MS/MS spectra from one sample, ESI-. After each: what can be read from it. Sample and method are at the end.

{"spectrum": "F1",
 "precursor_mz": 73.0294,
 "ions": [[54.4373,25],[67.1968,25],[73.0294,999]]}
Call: Ion formula C3H5O2-; adduct and structure open. A better scan would help confirm this. The spectrum may be mixed. Elutes at 973 s. Energy setting: 40.

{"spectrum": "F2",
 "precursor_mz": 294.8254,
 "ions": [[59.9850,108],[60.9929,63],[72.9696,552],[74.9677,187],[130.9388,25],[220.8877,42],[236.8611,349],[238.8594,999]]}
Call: Likely inorganic or metal-containing ion. (p = 0.80). Elutes at 974 s. Energy setting: 40.

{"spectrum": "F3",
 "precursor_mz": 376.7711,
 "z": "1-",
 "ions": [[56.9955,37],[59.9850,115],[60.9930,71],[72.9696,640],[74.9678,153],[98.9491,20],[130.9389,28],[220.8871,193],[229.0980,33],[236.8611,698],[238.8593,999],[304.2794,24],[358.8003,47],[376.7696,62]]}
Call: Likely inorganic or metal-containing ion. (p = 0.80). Elutes at 974 s. Energy setting: 40.

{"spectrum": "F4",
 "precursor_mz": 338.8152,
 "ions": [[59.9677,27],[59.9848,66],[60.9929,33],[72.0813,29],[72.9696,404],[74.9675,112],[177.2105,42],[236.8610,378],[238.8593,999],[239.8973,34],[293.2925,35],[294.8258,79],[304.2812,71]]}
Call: Likely inorganic or metal-containing ion. (p = 0.80). Elutes at 974 s. Energy setting: 40.

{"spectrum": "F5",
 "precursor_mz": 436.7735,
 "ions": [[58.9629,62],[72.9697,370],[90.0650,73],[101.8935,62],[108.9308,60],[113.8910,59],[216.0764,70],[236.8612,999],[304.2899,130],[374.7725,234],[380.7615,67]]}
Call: Likely inorganic or metal-containing ion. (p = 0.80). Elutes at 975 s. Energy setting: 40.

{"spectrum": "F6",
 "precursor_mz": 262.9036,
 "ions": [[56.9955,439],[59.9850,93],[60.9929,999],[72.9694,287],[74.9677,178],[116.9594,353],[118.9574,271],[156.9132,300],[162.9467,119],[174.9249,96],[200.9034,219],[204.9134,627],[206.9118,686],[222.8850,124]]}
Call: Likely inorganic or metal-containing ion. (p = 0.65). Elutes at 975 s. Energy setting: 40.

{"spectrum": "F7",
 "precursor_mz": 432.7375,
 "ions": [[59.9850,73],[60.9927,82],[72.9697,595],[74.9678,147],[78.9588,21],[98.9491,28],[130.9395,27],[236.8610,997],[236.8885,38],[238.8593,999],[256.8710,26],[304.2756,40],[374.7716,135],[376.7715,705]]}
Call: Likely inorganic or metal-containing ion. (p = 0.80). Elutes at 975 s. Energy setting: 40.

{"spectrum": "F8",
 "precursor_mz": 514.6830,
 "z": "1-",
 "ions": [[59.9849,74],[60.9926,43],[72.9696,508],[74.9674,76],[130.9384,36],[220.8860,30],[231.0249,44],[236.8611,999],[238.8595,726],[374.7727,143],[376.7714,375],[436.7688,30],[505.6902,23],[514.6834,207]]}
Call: Likely inorganic or metal-containing ion. (p = 0.80). Elutes at 975 s. Energy setting: 40.

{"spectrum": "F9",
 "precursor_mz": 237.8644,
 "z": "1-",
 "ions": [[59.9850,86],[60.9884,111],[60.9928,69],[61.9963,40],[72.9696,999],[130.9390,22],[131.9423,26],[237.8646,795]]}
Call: Likely inorganic or metal-containing ion. (p = 0.80). Elutes at 975 s. Energy setting: 40.

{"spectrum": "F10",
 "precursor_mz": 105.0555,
 "ions": [[59.0137,999,"C2H3O2- (C2H6O lost)"],[59.5793,89],[61.0292,308,"C2H5O2- (C2H4O lost)"]]}
Call: Tentatively Diethylene glycol, OCCOCCO or a related isomer (C4H10O3, [M-H]-). Likely class: Organooxygen compounds. (p = 0.51). Elutes at 975 s. Energy setting: 40.
Candidates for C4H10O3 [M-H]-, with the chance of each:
  Diethylene glycol, OCCOCCO (45%)
  not listed (55%)

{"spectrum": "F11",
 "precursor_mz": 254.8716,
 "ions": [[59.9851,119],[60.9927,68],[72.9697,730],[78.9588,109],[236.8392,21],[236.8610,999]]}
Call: Likely inorganic or metal-containing ion. (p = 0.80). Elutes at 975 s. Energy setting: 40.

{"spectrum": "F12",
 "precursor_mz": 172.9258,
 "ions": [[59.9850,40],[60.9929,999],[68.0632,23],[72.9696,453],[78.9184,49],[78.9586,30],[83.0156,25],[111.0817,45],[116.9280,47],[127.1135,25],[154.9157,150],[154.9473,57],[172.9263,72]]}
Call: Likely inorganic or metal-containing ion. (p = 0.80). Elutes at 976 s. Energy setting: 40.

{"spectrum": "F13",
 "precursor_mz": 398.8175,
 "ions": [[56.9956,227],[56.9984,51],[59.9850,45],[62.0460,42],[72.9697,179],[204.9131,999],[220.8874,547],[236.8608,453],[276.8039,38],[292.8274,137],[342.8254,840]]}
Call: Likely inorganic or metal-containing ion. (p = 0.80). Elutes at 976 s. Energy setting: 40.

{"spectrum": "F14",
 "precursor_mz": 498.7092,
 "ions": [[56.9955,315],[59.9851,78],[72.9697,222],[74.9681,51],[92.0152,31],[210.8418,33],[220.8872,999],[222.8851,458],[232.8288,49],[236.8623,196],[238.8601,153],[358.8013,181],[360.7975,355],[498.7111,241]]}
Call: Likely inorganic or metal-containing ion. (p = 0.65). Elutes at 976 s. Energy setting: 40.

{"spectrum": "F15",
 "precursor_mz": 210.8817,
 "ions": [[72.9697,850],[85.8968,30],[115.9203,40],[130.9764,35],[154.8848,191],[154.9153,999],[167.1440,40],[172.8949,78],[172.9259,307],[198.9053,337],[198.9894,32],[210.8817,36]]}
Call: Likely inorganic or metal-containing ion. (p = 0.80). Elutes at 976 s. Energy setting: 40.

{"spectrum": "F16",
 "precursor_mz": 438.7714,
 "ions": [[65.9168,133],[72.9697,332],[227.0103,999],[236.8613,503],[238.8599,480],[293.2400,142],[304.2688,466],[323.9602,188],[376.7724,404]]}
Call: Likely inorganic or metal-containing ion. (p = 0.65). Elutes at 976 s. Energy setting: 40.

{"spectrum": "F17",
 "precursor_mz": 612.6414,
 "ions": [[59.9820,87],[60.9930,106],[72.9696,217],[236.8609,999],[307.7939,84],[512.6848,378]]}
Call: Likely inorganic or metal-containing ion. (p = 0.80). Elutes at 976 s. Energy setting: 40.

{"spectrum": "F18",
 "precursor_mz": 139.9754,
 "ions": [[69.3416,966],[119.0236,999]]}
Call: Tentative composition CH3NO5P-. A better scan would help confirm this. Some main peaks are unassigned, so the spectrum may be mixed. Elutes at 977 s. Energy setting: 40.

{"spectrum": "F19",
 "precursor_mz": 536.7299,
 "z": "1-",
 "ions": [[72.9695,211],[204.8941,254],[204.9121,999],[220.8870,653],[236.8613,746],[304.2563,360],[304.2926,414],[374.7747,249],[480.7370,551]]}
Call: Likely inorganic or metal-containing ion. (p = 0.65). Elutes at 977 s. Energy setting: 40.

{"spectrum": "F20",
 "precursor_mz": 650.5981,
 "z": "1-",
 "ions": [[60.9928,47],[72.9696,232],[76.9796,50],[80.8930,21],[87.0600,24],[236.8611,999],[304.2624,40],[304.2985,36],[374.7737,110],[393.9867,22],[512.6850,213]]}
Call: Likely inorganic or metal-containing ion. (p = 0.80). Elutes at 977 s. Energy setting: 40.

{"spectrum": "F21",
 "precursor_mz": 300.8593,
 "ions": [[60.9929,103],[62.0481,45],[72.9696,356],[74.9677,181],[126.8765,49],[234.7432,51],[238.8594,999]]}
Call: Likely inorganic or metal-containing ion. (p = 0.80). Elutes at 977 s. Energy setting: 40.

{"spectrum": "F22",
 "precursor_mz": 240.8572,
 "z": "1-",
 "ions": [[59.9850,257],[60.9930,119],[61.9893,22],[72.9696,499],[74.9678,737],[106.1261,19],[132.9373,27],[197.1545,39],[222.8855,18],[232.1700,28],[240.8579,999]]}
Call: Likely inorganic or metal-containing ion. (p = 0.80). Elutes at 978 s. Energy setting: 40.

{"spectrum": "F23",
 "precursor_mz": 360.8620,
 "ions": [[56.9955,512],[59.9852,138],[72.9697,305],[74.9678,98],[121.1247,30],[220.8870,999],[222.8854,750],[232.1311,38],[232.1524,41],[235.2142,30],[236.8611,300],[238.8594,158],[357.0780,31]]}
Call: Likely inorganic or metal-containing ion. (p = 0.80). Elutes at 978 s. Energy setting: 40.

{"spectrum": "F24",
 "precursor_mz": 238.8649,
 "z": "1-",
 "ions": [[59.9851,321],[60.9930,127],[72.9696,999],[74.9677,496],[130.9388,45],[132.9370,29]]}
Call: Likely inorganic or metal-containing ion. (p = 0.80) The spectrum may be mixed. Elutes at 978 s. Energy setting: 40.

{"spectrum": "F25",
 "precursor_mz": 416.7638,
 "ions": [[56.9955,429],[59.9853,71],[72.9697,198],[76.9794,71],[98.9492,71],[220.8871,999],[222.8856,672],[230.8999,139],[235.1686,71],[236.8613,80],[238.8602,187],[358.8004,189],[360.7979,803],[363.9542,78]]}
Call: Likely inorganic or metal-containing ion. (p = 0.65). Elutes at 979 s. Energy setting: 40.

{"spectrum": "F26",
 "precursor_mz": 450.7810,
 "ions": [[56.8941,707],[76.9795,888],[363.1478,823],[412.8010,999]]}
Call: Likely inorganic or metal-containing ion. (p = 0.65). Elutes at 980 s. Energy setting: 40.

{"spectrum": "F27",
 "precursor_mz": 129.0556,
 "ions": [[57.0341,316,"C3H5O- (C3H4O2 lost)"],[59.0135,423,"C2H3O2- (C4H6O lost)"],[68.9955,448],[85.0295,731,"C4H5O2- (C2H4O lost)"],[85.0656,434,"C5H9O- (CO2 lost)"],[101.9709,294],[103.9871,311],[111.0452,621,"C6H7O2- (H2O lost)"],[129.0556,999,"C6H9O3- precursor"]]}
Call: Ion formula C6H9O3-; adduct and structure open. A better scan would help confirm this. (p = 0.98) The spectrum may be mixed. Elutes at 980 s. Energy setting: 40.

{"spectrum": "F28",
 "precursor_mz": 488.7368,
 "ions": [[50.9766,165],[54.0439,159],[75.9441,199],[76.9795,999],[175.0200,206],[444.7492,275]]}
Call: Likely inorganic or metal-containing ion. (p = 0.65). Elutes at 980 s. Energy setting: 40.

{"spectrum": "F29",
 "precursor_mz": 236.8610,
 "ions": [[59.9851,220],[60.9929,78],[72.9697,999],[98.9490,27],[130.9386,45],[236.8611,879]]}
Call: Likely inorganic or metal-containing ion. (p = 0.80). Elutes at 980 s. Energy setting: 40.

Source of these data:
Acquired on: Thermo Q Exactive HF-X Orbitrap
Run details: run type: pooled QC; method: data-dependent MS/MS, negative mode; material: Brain; chromatography: HILIC; SeQuant ZIC- pHILIC (150 x 2.1mm,5um)
Data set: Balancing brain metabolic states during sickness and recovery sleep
